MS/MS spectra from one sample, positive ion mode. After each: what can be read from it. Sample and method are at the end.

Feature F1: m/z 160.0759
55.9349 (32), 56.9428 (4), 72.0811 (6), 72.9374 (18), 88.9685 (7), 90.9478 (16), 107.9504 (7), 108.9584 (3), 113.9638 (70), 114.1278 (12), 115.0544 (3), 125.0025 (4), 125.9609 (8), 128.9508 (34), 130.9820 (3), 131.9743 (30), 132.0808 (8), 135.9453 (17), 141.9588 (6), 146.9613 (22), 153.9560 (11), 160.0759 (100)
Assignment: Best ion formula, uncertain: C10H10NO+. Some main peaks are unassigned, so the spectrum may be mixed. Retention 28 s.

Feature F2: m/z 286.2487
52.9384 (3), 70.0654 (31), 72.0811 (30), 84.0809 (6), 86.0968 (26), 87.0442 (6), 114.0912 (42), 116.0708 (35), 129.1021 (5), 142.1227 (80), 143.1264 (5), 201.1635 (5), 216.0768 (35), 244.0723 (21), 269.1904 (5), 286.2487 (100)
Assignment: Ion formula C15H32N3O2+; adduct and structure open. A better scan would help confirm this. Retention 104 s.
Annotated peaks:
m/z 286.2487 C15H32N3O2+ (precursor)
m/z 142.1227 C8H16NO+ (loss of C7H16N2O)
m/z 129.1021 C6H13N2O+ (loss of C9H19NO)
m/z 116.0708 C5H10NO2+ (loss of C10H22N2)
m/z 114.0912 C6H12NO+ (loss of C9H20N2O)
m/z 87.0442 C4H7O2+ (loss of C11H25N3)
m/z 86.0968 C5H12N+
m/z 84.0809 C5H10N+
m/z 72.0811 C4H10N+
m/z 70.0654 C4H8N+

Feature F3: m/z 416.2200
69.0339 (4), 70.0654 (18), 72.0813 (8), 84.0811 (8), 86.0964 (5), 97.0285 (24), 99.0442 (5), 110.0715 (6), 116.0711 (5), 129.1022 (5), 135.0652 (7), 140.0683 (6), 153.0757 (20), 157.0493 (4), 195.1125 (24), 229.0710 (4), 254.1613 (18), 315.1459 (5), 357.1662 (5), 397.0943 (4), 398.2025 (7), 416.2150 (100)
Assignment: Fragments with one fitting formula: 116.0711 C5H10NO2+, 86.0964 C5H12N+, 84.0811 C5H10N+, 72.0813 C4H10N+, 70.0654 C4H8N+. Commonly read as 86.0964 (leucine or isoleucine immonium), 84.0811 (lysine or pipecolate immonium), 70.0654 (proline immonium), though other structures fit. Formula: undetermined. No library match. Retention 25 s.

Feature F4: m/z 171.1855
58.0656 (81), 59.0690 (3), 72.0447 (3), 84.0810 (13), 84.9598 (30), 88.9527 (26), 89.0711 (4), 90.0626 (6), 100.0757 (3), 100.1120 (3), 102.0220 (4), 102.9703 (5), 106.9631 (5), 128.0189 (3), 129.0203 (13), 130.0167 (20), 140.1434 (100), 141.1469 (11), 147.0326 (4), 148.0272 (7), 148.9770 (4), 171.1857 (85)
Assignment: C10H23N2+; most likely C10H22N2 as [M+H]+. No structure assigned. Retention 15 s.
Annotated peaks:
m/z 171.1857 C10H23N2+ (precursor)
m/z 140.1434 C9H18N+ (loss of CH5N)
m/z 84.0810 C5H10N+ (loss of C5H13N)
m/z 58.0656 C3H8N+ (loss of C7H15N)

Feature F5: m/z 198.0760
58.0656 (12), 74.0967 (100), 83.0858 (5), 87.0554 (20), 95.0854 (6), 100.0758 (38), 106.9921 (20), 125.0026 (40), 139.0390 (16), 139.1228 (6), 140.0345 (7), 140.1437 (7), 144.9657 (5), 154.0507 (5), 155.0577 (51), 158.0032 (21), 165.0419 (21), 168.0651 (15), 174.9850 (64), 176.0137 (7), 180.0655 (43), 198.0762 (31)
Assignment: C9H12NO4+; most likely C9H11NO4 as [M+H]+. No structure assigned. Retention 60 s.

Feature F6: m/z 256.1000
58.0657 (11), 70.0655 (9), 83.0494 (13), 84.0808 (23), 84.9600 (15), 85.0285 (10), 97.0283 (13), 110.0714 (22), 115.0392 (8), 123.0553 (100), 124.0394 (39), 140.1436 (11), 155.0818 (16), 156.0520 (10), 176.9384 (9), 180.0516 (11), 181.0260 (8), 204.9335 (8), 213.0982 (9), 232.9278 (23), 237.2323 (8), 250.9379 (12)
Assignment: Fragments with one fitting formula: 115.0392 C5H7O3+, 85.0285 C4H5O2+, 84.0808 C5H10N+, 70.0655 C4H8N+, 58.0657 C3H8N+. Commonly read as 84.0808 (lysine or pipecolate immonium), though other structures fit. Formula: undetermined. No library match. Retention 20 s.

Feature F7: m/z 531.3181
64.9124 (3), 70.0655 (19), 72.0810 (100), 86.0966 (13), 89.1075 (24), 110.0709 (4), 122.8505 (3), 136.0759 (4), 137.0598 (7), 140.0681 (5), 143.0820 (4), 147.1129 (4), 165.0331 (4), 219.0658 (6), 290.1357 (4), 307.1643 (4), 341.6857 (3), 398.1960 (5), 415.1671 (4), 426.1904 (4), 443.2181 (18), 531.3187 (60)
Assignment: Best ion formula, uncertain: C28H43N4O6+. Retention 116 s.
Annotated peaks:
m/z 531.3187 C28H43N4O6+ (precursor)
m/z 443.2181 C24H31N2O6+ (loss of C4H12N2)
m/z 398.1960 C23H28NO5+ (loss of C5H15N3O)
m/z 307.1643 C16H23N2O4+
m/z 290.1357 C11H20N3O6+
m/z 147.1129 C6H15N2O2+
m/z 143.0820 C6H11N2O2+
m/z 137.0598 C8H9O2+
m/z 136.0759 C8H10NO+
m/z 89.1075 C4H13N2+
m/z 86.0966 C5H12N+
m/z 72.0810 C4H10N+
m/z 70.0655 C4H8N+

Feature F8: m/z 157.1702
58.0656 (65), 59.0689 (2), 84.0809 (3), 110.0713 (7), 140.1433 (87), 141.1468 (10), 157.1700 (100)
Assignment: Tentatively 4-Amino-2,2,6,6-tetramethylpyridine, CC1(C)CC(N)CC(C)(C)N1 (C9H20N2, [M+H]+). Retention 15 s.
Annotated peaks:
m/z 157.1700 C9H21N2+ (precursor)
m/z 140.1433 C9H18N+ (loss of NH3)
m/z 58.0656 C3H8N+ (loss of C6H13N)
Chance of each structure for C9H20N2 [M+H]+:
4-Amino-2,2,6,6-tetramethylpyridine, CC1(C)CC(N)CC(C)(C)N1, p=53%
none of these, p=47%

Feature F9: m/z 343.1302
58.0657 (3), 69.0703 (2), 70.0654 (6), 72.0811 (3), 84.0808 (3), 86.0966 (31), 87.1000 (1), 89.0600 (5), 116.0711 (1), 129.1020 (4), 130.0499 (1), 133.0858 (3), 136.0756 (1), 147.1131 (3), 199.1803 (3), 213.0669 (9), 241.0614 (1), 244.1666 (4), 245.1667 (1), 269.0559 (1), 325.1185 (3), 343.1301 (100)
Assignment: Precursor loses H2O to 325.1185. Fragments with one fitting formula: 89.0600 C4H9O2+, 86.0966 C5H12N+, 84.0808 C5H10N+, 72.0811 C4H10N+, 70.0654 C4H8N+, 69.0703 C5H9+, 58.0657 C3H8N+. Commonly read as 86.0966 (leucine or isoleucine immonium), 70.0654 (proline immonium), though other structures fit. Tentative formulas, best first: C18H19N2O5+ (84% of fragment height). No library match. Retention 120 s.

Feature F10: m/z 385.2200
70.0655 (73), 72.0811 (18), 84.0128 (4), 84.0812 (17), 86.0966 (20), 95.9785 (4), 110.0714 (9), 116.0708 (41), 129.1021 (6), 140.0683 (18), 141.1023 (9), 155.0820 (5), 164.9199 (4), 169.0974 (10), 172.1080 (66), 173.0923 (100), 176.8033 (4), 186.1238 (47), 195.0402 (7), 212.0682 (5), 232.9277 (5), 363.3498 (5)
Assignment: C16H29N6O5+; most likely C16H28N6O5 as [M+H]+. No structure assigned. This ion alone may not settle the call. Retention 28 s.
Annotated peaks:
m/z 186.1238 C8H16N3O2+ (loss of C8H13N3O3)
m/z 173.0923 C7H13N2O3+
m/z 172.1080 C7H14N3O2+
m/z 169.0974 C8H13N2O2+
m/z 155.0820 C7H11N2O2+
m/z 141.1023 C7H13N2O+
m/z 140.0683 C5H8N4O+•
m/z 129.1021 C6H13N2O+
m/z 116.0708 C5H10NO2+
m/z 110.0714 C5H8N3+
m/z 86.0966 C5H12N+
m/z 84.0812 C5H10N+
m/z 72.0811 C4H10N+
m/z 70.0655 C4H8N+

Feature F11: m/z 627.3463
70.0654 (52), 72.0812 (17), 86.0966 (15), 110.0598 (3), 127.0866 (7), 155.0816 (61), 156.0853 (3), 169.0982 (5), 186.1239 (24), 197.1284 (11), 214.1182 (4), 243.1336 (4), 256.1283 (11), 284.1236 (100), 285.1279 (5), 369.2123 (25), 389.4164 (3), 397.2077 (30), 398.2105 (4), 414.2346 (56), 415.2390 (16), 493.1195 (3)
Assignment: Fragments with one fitting formula: 86.0966 C5H12N+, 72.0812 C4H10N+, 70.0654 C4H8N+. Commonly read as 70.0654 (proline immonium), though other structures fit. Formula: undetermined. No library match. Retention 111 s.

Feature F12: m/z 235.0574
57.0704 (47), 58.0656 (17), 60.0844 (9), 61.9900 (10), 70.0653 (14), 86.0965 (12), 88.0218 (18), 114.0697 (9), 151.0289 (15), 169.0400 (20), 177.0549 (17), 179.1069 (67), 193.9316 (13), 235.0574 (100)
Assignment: Fragments with one fitting formula: 86.0965 C5H12N+, 70.0653 C4H8N+, 57.0704 C4H9+. Commonly read as 86.0965 (leucine or isoleucine immonium), 70.0653 (proline immonium), though other structures fit. Formula: undetermined. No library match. Retention 49 s.

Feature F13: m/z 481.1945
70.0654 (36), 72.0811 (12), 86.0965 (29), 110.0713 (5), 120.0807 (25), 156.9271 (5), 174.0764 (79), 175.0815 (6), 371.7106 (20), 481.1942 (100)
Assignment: Fragments with one fitting formula: 120.0807 C8H10N+, 86.0965 C5H12N+, 72.0811 C4H10N+, 70.0654 C4H8N+. Commonly read as 120.0807 (phenylalanine immonium), 86.0965 (leucine or isoleucine immonium), 70.0654 (proline immonium), though other structures fit. Formula: undetermined. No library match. Retention 117 s.

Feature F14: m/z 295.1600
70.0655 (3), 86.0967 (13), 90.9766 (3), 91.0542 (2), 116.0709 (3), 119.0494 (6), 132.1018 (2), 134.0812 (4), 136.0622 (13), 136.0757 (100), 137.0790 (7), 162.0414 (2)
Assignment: Fragments with one fitting formula: 86.0967 C5H12N+. Tentative formulas, best first: C10H23N4O6+ (96% of fragment height). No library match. Retention 100 s.

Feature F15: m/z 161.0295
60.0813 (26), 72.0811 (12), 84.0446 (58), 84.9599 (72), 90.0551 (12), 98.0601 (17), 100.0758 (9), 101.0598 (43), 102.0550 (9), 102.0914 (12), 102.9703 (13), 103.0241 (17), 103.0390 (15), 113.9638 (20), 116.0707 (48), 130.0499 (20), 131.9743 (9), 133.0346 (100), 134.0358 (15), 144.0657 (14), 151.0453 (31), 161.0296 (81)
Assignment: Precursor loses CO to 133.0346. Fragments with one fitting formula: 90.0551 C3H8NO2+. Formula: undetermined. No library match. Retention 18 s.

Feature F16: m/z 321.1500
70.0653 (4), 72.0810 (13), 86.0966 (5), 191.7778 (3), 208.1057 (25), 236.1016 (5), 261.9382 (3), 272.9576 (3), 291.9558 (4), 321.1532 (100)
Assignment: Fragments with one fitting formula: 86.0966 C5H12N+, 72.0810 C4H10N+, 70.0653 C4H8N+. Commonly read as 86.0966 (leucine or isoleucine immonium), 70.0653 (proline immonium), though other structures fit. Formula: undetermined. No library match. Retention 65 s.

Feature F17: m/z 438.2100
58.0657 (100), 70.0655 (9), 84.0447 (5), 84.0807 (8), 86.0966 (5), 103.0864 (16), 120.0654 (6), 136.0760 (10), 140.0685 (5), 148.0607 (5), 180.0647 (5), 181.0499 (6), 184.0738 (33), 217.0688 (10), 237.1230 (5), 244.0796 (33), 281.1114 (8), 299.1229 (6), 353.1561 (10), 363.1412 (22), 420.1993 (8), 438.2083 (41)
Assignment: Fragments with one fitting formula: 120.0654 C4H10NO3+, 103.0864 C4H11N2O+, 86.0966 C5H12N+, 84.0807 C5H10N+, 84.0447 C4H6NO+, 70.0655 C4H8N+, 58.0657 C3H8N+. Formula: undetermined. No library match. Retention 19 s.

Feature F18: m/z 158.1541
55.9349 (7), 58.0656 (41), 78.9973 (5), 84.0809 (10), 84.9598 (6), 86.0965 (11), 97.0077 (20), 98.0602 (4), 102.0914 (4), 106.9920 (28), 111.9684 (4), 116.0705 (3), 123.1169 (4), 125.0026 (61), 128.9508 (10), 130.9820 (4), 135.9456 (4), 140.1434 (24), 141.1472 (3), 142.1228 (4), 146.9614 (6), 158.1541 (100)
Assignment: Best ion formula, uncertain: C9H20NO+. Retention 22 s.

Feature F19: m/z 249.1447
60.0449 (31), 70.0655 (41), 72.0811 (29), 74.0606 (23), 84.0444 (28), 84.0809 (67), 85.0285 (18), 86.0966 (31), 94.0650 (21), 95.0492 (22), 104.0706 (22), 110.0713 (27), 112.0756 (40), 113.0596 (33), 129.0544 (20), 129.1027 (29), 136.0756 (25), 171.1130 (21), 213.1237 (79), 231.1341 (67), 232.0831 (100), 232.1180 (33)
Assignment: C10H21N2O5+; most likely C10H20N2O5 as [M+H]+. No structure assigned. Retention 22 s.
Annotated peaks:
m/z 232.1180 C10H18NO5+ (loss of NH3)
m/z 231.1341 C10H19N2O4+ (loss of H2O)
m/z 213.1237 C10H17N2O3+ (loss of 2 H2O)
m/z 171.1130 C8H15N2O2+ (loss of C2H6O3)
m/z 136.0756 C8H10NO+ (loss of C2H11NO4)
m/z 129.1027 C6H13N2O+ (loss of C4H8O4)
m/z 129.0544 C6H9O3+ (loss of C4H12N2O2)
m/z 113.0596 C6H9O2+ (loss of C4H12N2O3)
m/z 112.0756 C6H10NO+ (loss of C4H11NO4)
m/z 104.0706 C4H10NO2+ (loss of C6H11NO3)
m/z 95.0492 C6H7O+ (loss of C4H14N2O4)
m/z 94.0650 C6H8N+ (loss of C4H13NO5)
m/z 86.0966 C5H12N+ (loss of C5H9NO5)
m/z 85.0285 C4H5O2+ (loss of C6H16N2O3)
m/z 84.0809 C5H10N+ (loss of C5H11NO5)
m/z 84.0444 C4H6NO+ (loss of C6H15NO4)
m/z 74.0606 C3H8NO+ (loss of C7H13NO4)
m/z 72.0811 C4H10N+ (loss of C6H11NO5)
m/z 70.0655 C4H8N+ (loss of C6H13NO5)
m/z 60.0449 C2H6NO+ (loss of C8H15NO4)

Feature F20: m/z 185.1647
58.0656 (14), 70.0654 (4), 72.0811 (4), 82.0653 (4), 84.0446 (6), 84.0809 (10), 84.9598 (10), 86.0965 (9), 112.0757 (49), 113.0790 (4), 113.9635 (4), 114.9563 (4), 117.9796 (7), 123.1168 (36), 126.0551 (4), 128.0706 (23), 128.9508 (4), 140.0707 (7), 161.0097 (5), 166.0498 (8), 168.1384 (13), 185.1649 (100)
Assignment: Best ion formula, uncertain: C10H21N2O+. Retention 23 s.
Annotated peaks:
m/z 185.1649 C10H21N2O+ (precursor)
m/z 168.1384 C10H18NO+ (loss of NH3)
m/z 123.1168 C9H15+ (loss of CH6N2O)
m/z 112.0757 C6H10NO+ (loss of C4H11N)
m/z 86.0965 C5H12N+ (loss of C5H9NO)
m/z 84.0809 C5H10N+ (loss of C5H11NO)
m/z 84.0446 C4H6NO+ (loss of C6H15N)
m/z 82.0653 C5H8N+ (loss of C5H13NO)
m/z 72.0811 C4H10N+ (loss of C6H11NO)
m/z 70.0654 C4H8N+ (loss of C6H13NO)
m/z 58.0656 C3H8N+ (loss of C7H13NO)

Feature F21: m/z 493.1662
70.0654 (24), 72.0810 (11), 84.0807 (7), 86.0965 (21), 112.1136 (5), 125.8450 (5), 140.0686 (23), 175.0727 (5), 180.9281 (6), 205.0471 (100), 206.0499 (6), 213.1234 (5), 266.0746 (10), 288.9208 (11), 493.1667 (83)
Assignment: Fragments with one fitting formula: 86.0965 C5H12N+, 84.0807 C5H10N+, 72.0810 C4H10N+, 70.0654 C4H8N+. Commonly read as 86.0965 (leucine or isoleucine immonium), 70.0654 (proline immonium), though other structures fit. Formula: undetermined. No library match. Retention 115 s.

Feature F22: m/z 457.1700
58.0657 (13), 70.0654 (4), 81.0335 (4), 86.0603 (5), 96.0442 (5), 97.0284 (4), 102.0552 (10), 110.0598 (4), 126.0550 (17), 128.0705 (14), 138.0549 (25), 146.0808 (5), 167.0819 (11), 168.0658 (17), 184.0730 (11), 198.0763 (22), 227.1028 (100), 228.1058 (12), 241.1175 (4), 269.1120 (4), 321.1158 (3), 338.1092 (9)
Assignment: Fragments with one fitting formula: 146.0808 C6H12NO3+, 102.0552 C4H8NO2+, 86.0603 C4H8NO+, 58.0657 C3H8N+. Formula: undetermined. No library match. Retention 21 s.

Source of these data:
Organism or sample type: Mus musculus
Instrument: Q Exactive
Preparation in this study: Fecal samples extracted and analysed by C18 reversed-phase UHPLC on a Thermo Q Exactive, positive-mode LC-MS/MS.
Latitude and longitude as deposited: 42.06 N, 87.67 W
Method: C18 RP UHPLC, Q Exactive, positive mode
Medium: high-fat diet
Material: feces
Strain: C57BL/6N
Time: before sleep disruption
Treatment: sleep disruption
Title: ONR MouseStudy
